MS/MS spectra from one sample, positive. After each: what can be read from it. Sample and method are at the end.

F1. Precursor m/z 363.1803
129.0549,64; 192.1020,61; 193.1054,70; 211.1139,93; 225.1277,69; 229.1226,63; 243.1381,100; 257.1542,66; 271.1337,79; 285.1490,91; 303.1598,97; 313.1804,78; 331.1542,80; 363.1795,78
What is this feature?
Ion C20H27O6+, likely [M+H]+ of C20H26O6; structure open. tR 553 s.
Assigned peaks: 363.1795 precursor | 331.1542 C19H23O5+ | 303.1598 C18H23O4+ | 285.1490 C18H21O3+ | 271.1337 C17H19O3+ | 257.1542 C17H21O2+ | 243.1381 C16H19O2+ | 229.1226 C15H17O2+ | 225.1277 C16H17O+ | 129.0549 C6H9O3+

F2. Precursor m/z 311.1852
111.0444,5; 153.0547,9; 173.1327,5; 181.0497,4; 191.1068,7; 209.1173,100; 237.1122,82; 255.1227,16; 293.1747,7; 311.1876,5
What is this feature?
Ion C17H27O5+, likely [M+H]+ of C17H26O5; structure open. tR 554 s.
Assigned peaks: 311.1876 precursor | 293.1747 C17H25O4+ | 255.1227 C13H19O5+ | 237.1122 C13H17O4+ | 209.1173 C12H17O3+ | 191.1068 C12H15O2+ | 181.0497 C9H9O4+ | 173.1327 C13H17+ | 153.0547 C8H9O3+ | 111.0444 C6H7O2+

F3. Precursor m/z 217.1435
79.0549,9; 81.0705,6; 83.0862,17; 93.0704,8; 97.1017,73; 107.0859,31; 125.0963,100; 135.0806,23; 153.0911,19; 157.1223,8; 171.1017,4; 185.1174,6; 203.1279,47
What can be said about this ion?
Likely Dimethyl azelate, COC(=O)CCCCCCCC(=O)OC (C11H20O4, [M+H]+). Likely class: Fatty Acyls. tR 555 s.
Possible structures for C11H20O4 [M+H]+ (probability): Dimethyl azelate, COC(=O)CCCCCCCC(=O)OC 71% | 10-Methoxy-10-oxodecanoic acid, COC(=O)CCCCCCCCC(=O)O 4% | not listed 25%
Assigned peaks: 203.1279 C10H19O4+ | 185.1174 C10H17O3+ | 171.1017 C9H15O3+ | 157.1223 C9H17O2+ | 153.0911 C9H13O2+ | 135.0806 C9H11O+ | 125.0963 C8H13O+ | 107.0859 C8H11+ | 97.1017 C7H13+ | 93.0704 C7H9+ | 83.0862 C6H11+ | 81.0705 C6H9+ | 79.0549 C6H7+

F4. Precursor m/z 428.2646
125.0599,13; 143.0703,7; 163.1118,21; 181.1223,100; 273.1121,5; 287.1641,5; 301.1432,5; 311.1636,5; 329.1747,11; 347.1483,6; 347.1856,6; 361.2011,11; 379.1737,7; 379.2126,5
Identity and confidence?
Ion C22H38NO7+, likely [M+NH4]+ of C22H34O7; structure open. tR 555 s.
Assigned peaks: 379.2126 C21H31O6+ | 361.2011 C21H29O5+ | 347.1856 C20H27O5+ | 181.1223 C11H17O2+ | 163.1118 C11H15O+ | 143.0703 C7H11O3+ | 125.0599 C7H9O2+

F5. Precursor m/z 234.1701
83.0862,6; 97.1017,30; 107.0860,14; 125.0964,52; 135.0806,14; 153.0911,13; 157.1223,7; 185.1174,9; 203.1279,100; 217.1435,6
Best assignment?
[M+NH4]+ of C11H20O4; best candidate, uncertain: Dimethyl azelate, COC(=O)CCCCCCCC(=O)OC. Likely class: Fatty Acyls. tR 555 s.
Possible structures for C11H20O4 [M+NH4]+ (probability): Dimethyl azelate, COC(=O)CCCCCCCC(=O)OC 52% | 10-Methoxy-10-oxodecanoic acid, COC(=O)CCCCCCCCC(=O)O 6% | not listed 42%
Assigned peaks: 217.1435 C11H21O4+ | 203.1279 C10H19O4+ | 185.1174 C10H17O3+ | 157.1223 C9H17O2+ | 153.0911 C9H13O2+ | 135.0806 C9H11O+ | 125.0964 C8H13O+ | 107.0860 C8H11+ | 97.1017 C7H13+ | 83.0862 C6H11+

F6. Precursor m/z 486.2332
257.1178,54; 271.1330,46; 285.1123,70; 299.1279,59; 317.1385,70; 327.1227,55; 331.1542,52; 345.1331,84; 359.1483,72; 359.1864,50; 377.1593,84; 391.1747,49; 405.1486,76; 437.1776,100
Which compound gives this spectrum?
Ion C23H36NO10+, likely [M+NH4]+ of C23H32O10; structure open. tR 556 s.

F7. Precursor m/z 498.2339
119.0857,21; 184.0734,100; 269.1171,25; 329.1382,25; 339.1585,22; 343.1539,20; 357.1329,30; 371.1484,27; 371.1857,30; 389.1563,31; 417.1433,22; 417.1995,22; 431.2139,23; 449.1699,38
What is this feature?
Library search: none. Formula: undetermined. Small ions: 119.0857 C9H11+. tR 560 s.

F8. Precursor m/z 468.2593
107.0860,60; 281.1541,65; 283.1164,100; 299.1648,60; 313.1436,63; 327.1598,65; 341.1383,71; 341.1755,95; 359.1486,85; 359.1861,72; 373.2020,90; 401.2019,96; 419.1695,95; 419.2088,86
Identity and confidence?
Ion C24H38NO8+, likely [M+NH4]+ of C24H34O8; structure open. tR 561 s.

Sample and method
Source given for the study: environmental samples
MS platform: Q Exactive
Material: seawater dissolved organic matter
Extract: solid-phase extraction, PPL cartridge
Setting: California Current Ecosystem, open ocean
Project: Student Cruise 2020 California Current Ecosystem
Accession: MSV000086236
